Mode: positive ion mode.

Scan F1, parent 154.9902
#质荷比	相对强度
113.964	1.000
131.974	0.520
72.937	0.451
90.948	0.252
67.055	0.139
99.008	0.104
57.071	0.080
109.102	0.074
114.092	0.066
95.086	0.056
Reads as inorganic or metal-containing ion. Estimated probability 0.80. RT 4.2 min.

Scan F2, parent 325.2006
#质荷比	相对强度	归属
209.118	1.000	C12H17O3+
237.112	0.941	C13H17O4+
307.227	0.784
165.128	0.563	C11H17O+
289.216	0.462
99.080	0.319	C6H11O+
109.101	0.313	C8H13+
95.085	0.301	C7H11+
261.221	0.299
81.070	0.293	C6H9+
131.086	0.278	C10H11+
71.086	0.276	C5H11+
93.070	0.236	C7H9+
121.102	0.224	C9H13+
Best ion formula, uncertain: C18H29O5+. The call may need more than this one scan. Estimated probability 0.64. RT 4.2 min.

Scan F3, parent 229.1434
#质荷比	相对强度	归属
99.008	1.000	C4H3O3+
109.101	0.935	C8H13+
67.055	0.509	C5H7+
173.118	0.306	C9H17O3+
117.018	0.277	C4H5O4+
57.070	0.250	C4H9+
95.086	0.168	C7H11+
81.070	0.140	C6H9+
155.107	0.121	C9H15O2+
83.086	0.062	C6H11+
119.086	0.052	C9H11+
55.055	0.052	C4H7+
111.080	0.038
71.086	0.034
C12H21O4+; most likely C12H20O4 as [M+H]+. No structure assigned. A better scan would help confirm this. Estimated probability 0.89. RT 4.2 min.

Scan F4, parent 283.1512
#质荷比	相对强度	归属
283.150	1.000	C13H24NaO5+ precursor
113.023	0.591	C5H5O3+
89.060	0.541	C4H9O2+
81.070	0.310	C6H9+
109.101	0.305	C8H13+
133.086	0.283	C6H13O3+
95.085	0.272	C7H11+
121.101	0.212	C9H13+
265.216	0.195
107.085	0.103	C8H11+
149.132	0.103	C11H17+
97.101	0.092	C7H13+
135.117	0.087	C10H15+
123.117	0.083	C9H15+
C13H24NaO5+; most likely C13H24O5 as [M+Na]+. No structure assigned. This ion alone may not settle the call. Estimated probability 0.76. RT 4.2 min.

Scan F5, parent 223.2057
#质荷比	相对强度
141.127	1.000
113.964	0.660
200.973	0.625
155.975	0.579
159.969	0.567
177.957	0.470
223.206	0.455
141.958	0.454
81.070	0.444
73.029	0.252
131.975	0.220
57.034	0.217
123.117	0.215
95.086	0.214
C15H27O+; most likely C15H26O as [M+H]+. No structure assigned. Some main peaks are unassigned, so the spectrum may be mixed. RT 4.2 min.

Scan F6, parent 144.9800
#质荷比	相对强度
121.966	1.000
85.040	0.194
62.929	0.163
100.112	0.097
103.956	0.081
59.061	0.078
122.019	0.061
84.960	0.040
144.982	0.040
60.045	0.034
Formula: undetermined. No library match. RT 4.3 min.

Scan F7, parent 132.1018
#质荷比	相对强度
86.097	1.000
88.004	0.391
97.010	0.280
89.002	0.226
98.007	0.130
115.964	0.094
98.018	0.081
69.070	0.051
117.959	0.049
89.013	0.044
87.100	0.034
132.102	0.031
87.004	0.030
C6H14NO2+; most likely C6H13NO2 as [M+H]+. No structure assigned. Some main peaks are unassigned, so the spectrum may be mixed. RT 4.4 min.

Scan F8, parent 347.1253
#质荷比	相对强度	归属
347.126	1.000	C20H20NaO4+ precursor
84.044	0.119
123.116	0.116	C9H15+
95.085	0.105	C7H11+
151.148	0.093
125.096	0.066	C8H13O+
81.070	0.062	C6H9+
80.948	0.054
56.050	0.039
107.086	0.037	C8H11+
109.101	0.034	C8H13+
83.086	0.030	C6H11+
122.109	0.027
170.119	0.023
C20H20NaO4+; most likely C20H20O4 as [M+Na]+. No structure assigned. This ion alone may not settle the call. Estimated probability 0.81. RT 4.4 min.

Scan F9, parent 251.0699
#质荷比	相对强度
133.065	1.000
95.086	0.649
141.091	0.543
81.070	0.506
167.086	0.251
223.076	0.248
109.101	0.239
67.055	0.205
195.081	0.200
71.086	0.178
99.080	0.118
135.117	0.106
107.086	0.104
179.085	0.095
Best ion formula, uncertain: C16H11O3+. RT 4.4 min.

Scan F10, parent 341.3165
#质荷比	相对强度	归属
279.232	1.000
296.258	0.891	C18H34NO2+
81.070	0.370	C6H9+
153.128	0.364	C10H17O+
95.086	0.363	C7H11+
109.101	0.248	C8H13+
179.085	0.247
135.117	0.241	C10H15+
69.070	0.234	C5H9+
121.101	0.220	C9H13+
83.086	0.206	C6H11+
261.221	0.190
207.117	0.187
233.227	0.179	C17H29+
Best ion formula, uncertain: C20H41N2O2+. A better scan would help confirm this. Estimated probability 0.81. RT 4.4 min.
Candidates for C20H40N2O2 [M+H]+, with the chance of each: 0.25 CC(C)CCC(CC(=O)NCCCN(C)C)C1CCOC(C)(C)C1; 0.75 not listed

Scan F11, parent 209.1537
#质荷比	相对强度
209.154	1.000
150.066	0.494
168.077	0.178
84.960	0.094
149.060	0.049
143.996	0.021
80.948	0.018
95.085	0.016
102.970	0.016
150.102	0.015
Best ion formula, uncertain: C13H21O2+. A better scan would help confirm this. RT 4.4 min.

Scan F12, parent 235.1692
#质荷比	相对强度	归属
235.169	1.000	C15H23O2+ precursor
179.107	0.251	C11H15O2+ (*c1cc(C=O)cc(C(C)(C)C)c1O)
57.070	0.200	C4H9+ (*C(C)(C)C)
180.110	0.016
123.044	0.015	C7H7O2+
[M+H]+ of C15H22O2, probably 3,5-Ditert-butyl-4-hydroxybenzaldehyde, CC(C)(C)c1cc(C=O)cc(C(C)(C)C)c1O. Estimated probability 0.88. RT 4.4 min.
Candidates for C15H22O2 [M+H]+, with the chance of each: 0.88 3,5-Ditert-butyl-4-hydroxybenzaldehyde, CC(C)(C)c1cc(C=O)cc(C(C)(C)C)c1O; 0.06 3,5-Di-tert-butylsalicylaldehyde, CC(C)(C)c1cc(C=O)c(O)c(C(C)(C)C)c1; 0.06 not listed

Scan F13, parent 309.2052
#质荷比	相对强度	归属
85.029	1.000	C4H5O2+
221.117	0.919	C13H17O3+
115.039	0.894	C5H7O3+
175.112	0.304	C12H15O+
89.060	0.259
193.122	0.178	C12H17O2+
57.070	0.169	C4H9+
253.143	0.152	C14H21O4+
151.097	0.149	C6H15O4+
87.044	0.143	C4H7O2+
161.096	0.106	C11H13O+
309.208	0.105	C18H29O4+ precursor
203.107	0.104
165.055	0.087	C9H9O3+
C18H29O4+; most likely C18H28O4 as [M+H]+. No structure assigned. Estimated probability 0.82. RT 4.4 min.

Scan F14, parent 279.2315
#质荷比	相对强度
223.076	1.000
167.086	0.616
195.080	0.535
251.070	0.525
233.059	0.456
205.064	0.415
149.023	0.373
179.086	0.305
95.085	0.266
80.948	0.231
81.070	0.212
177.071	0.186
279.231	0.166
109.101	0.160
Composition C18H31O2+; not identified further. A better scan would help confirm this. Some main peaks are unassigned, so the spectrum may be mixed. RT 4.4 min.

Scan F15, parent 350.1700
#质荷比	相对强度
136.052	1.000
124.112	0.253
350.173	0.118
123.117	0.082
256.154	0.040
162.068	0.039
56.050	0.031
Low-mass fragments fit 124.112 C8H14N+, 123.117 C9H15+. Tentative formulas, best first: C17H24N3O5+, score 0.25. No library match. RT 4.4 min.

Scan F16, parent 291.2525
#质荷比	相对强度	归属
89.060	1.000
85.101	0.320	C6H13+
57.070	0.290	C4H9+
249.185	0.290
151.097	0.269	C6H15O4+
71.086	0.254	C5H11+
133.086	0.143
193.123	0.070
250.190	0.046
189.074	0.042
95.086	0.038
107.071	0.035
203.089	0.034
[M+H]+ of C16H34O4; a weak lead is 2-[2-(2-decoxyethoxy)ethoxy]ethanol, CCCCCCCCCCOCCOCCOCCO or something close to it. Estimated probability 0.64. RT 4.4 min.
Candidates for C16H34O4 [M+H]+, with the chance of each: 0.64 2-[2-(2-decoxyethoxy)ethoxy]ethanol, CCCCCCCCCCOCCOCCOCCO; 0.36 not listed

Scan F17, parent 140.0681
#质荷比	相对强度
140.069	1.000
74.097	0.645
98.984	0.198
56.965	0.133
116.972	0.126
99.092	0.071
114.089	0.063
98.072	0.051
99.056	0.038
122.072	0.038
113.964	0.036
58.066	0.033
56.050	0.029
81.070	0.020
Low-mass fragments fit 99.056 C4H7N2O+, 58.066 C3H8N+. Formula: undetermined. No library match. RT 4.4 min.

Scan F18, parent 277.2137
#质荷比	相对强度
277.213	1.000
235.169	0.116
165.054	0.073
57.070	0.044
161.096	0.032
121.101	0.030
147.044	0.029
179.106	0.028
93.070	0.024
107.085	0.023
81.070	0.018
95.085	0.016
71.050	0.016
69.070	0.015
Composition C16H30NaO2+; not identified further. This ion alone may not settle the call. RT 4.4 min.

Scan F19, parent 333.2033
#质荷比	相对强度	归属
333.204	1.000	C18H30NaO4+ precursor
91.054	0.111	C7H7+
305.209	0.059	C17H30NaO3+
240.269	0.048
58.066	0.040
80.948	0.023
123.117	0.014	C9H15+
95.085	0.012	C7H11+
248.103	0.011	C12H17NaO4+•
81.070	0.010	C6H9+
293.008	0.010
80.943	0.009
83.086	0.009	C6H11+
74.905	0.008
C18H30NaO4+; most likely C18H30O4 as [M+Na]+. No structure assigned. A better scan would help confirm this. Estimated probability 0.92. RT 4.4 min.

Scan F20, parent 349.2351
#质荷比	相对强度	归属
349.235	1.000	C19H34NaO4+ precursor
291.230	0.243	C17H32NaO2+
57.070	0.071	C4H9+
123.117	0.060	C9H15+
121.101	0.060	C9H13+
95.086	0.051	C7H11+
202.107	0.050
323.652	0.050
116.047	0.044
109.102	0.043	C8H13+
54.002	0.041
67.055	0.040	C5H7+
Best ion formula, uncertain: C19H34NaO4+. A better scan would help confirm this. Estimated probability 0.67. RT 4.5 min.

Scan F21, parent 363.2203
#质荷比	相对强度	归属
73.029	1.000	C3H5O2+
105.001	0.924	C3H5O2S+
57.070	0.522	C4H9+
71.086	0.479	C5H11+
85.101	0.320	C6H13+
177.022	0.195	C6H9O4S+
55.018	0.130	C3H3O+
99.117	0.037
123.011	0.032
Best ion formula, uncertain: C18H35O5S+. Estimated probability 0.80. RT 4.5 min.
Candidates for C18H34O5S [M+H]+, with the chance of each: 0.17 CCCCCCCCCCCCOC(=O)CCS(=O)CCC(=O)O (in silico); 0.83 not listed

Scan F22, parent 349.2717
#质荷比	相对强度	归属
349.272	1.000	C20H38NaO3+ precursor
291.229	0.659	C17H32NaO2+
292.232	0.082
291.196	0.022
Best ion formula, uncertain: C20H38NaO3+. Estimated probability 0.83. RT 4.5 min.

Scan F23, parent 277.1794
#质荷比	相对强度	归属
235.169	1.000	C15H23O2+
277.180	0.824	C17H25O3+ precursor
249.055	0.344
57.070	0.124	C4H9+
179.107	0.112	C11H15O2+
205.064	0.091
236.173	0.088
250.059	0.042
C17H25O3+; most likely C17H24O3 as [M+H]+. No structure assigned. Estimated probability 0.71. RT 4.5 min.
Candidates for C17H24O3 [M+H]+, with the chance of each: 0.37 (2,6-ditert-butyl-4-formylphenyl) acetate, CC(=O)Oc1c(C(C)(C)C)cc(C=O)cc1C(C)(C)C; 0.05 (3,6-ditert-butyl-2-formylphenyl) acetate, CC(=O)Oc1c(C(C)(C)C)ccc(C(C)(C)C)c1C=O; 0.04 (2,4-ditert-butyl-6-formylphenyl) acetate, CC(=O)Oc1c(C=O)cc(C(C)(C)C)cc1C(C)(C)C; 0.54 not listed

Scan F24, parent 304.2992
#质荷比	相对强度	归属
304.300	1.000	C21H38N+ precursor
91.054	0.494	C7H7+
212.237	0.266	C14H30N+
58.066	0.136	C3H8N+
90.977	0.064
101.071	0.041
285.221	0.021
113.060	0.020
109.101	0.017
92.058	0.016
[M]+ of C21H38N; a weak lead is Benzododecinium, CCCCCCCCCCCC[N+](C)(C)Cc1ccccc1 or something close to it. Likely class: Benzene and substituted derivatives. Estimated probability 0.68. RT 4.5 min.
Candidates for C21H38N [M]+, with the chance of each: 0.68 Benzododecinium, CCCCCCCCCCCC[N+](C)(C)Cc1ccccc1; 0.32 not listed

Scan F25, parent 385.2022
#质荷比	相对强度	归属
313.181	1.000	C15H30NaO3S+
144.993	0.375	C3H6NaO3S+
385.200	0.334	C18H34NaO5S+ precursor
59.061	0.189
345.111	0.160
263.199	0.056	C15H28NaO2+
95.086	0.049	C7H11+
314.184	0.048
81.070	0.048	C6H9+
121.102	0.039
211.179	0.037
67.055	0.037
83.073	0.036
216.264	0.036
Best ion formula, uncertain: C18H34NaO5S+. A better scan would help confirm this. Estimated probability 0.69. RT 4.5 min.

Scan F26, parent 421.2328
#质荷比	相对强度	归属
421.234	1.000	C18H39NaO7P+ precursor
146.982	0.282	C2H5NaO4P+
321.144	0.254	C12H27NaO6P+
80.948	0.118
221.056	0.060	C6H15NaO5P+
[M+Na]+ of C18H39O7P, probably Tri(butoxyethyl)phosphate, CCCCOCCOP(=O)(OCCOCCCC)OCCOCCCC. Likely class: Organic phosphoric acids and derivatives. Estimated probability 0.73. RT 4.6 min.
Candidates for C18H39O7P [M+Na]+, with the chance of each: 0.73 Tri(butoxyethyl)phosphate, CCCCOCCOP(=O)(OCCOCCCC)OCCOCCCC; 0.10 tris[2-(2-methylpropoxy)ethyl] phosphate, CC(C)COCCOP(=O)(OCCOCC(C)C)OCCOCC(C)C; 0.03 tris[2-[(2-methylpropan-2-yl)oxy]ethyl] phosphate, CC(C)(C)OCCOP(=O)(OCCOC(C)(C)C)OCCOC(C)(C)C; 0.14 not listed

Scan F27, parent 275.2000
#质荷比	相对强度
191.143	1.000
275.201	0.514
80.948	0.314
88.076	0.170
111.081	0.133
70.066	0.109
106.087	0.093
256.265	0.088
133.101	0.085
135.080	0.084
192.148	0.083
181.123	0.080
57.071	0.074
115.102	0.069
Low-mass fragments fit 133.101 C10H13+, 111.081 C7H11O+, 70.066 C4H8N+, 57.071 C4H9+. Formula: undetermined. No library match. RT 4.6 min.

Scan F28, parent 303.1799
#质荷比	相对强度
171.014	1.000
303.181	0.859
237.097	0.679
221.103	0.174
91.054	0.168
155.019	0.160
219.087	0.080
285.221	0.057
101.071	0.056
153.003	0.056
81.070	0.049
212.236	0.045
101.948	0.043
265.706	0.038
Low-mass fragments fit 101.071 C4H9N2O+, 91.054 C7H7+. Formula: undetermined. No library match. RT 4.6 min.

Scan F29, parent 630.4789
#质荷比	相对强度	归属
89.060	1.000	C4H9O2+
133.086	0.706	C6H13O3+
85.101	0.215	C6H13+
57.070	0.194	C4H9+
71.086	0.182	C5H11+
177.112	0.158	C8H17O4+
87.044	0.067	C4H7O2+
459.539	0.047
117.092	0.044	C6H13O2+
197.247	0.039
221.140	0.038
425.349	0.036
543.143	0.036
299.695	0.034
[M+NH4]+ of C31H64O11; a weak lead is CCCCCCCCCCCOCCOCCOCCOCCOCCOCCOCCOCCOCCOCCO or something close to it. Likely class: Organooxygen compounds. Estimated probability 0.60. RT 4.6 min.
Candidates for C31H64O11 [M+NH4]+, with the chance of each: 0.60 CCCCCCCCCCCOCCOCCOCCOCCOCCOCCOCCOCCOCCOCCO; 0.40 not listed

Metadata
Source given for the study: environmental samples
Instrument: Q Exactive
Preparation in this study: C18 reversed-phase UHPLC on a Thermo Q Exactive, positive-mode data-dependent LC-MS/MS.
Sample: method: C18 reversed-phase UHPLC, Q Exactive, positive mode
Dataset: EMP 500 Metabolomics
Tags: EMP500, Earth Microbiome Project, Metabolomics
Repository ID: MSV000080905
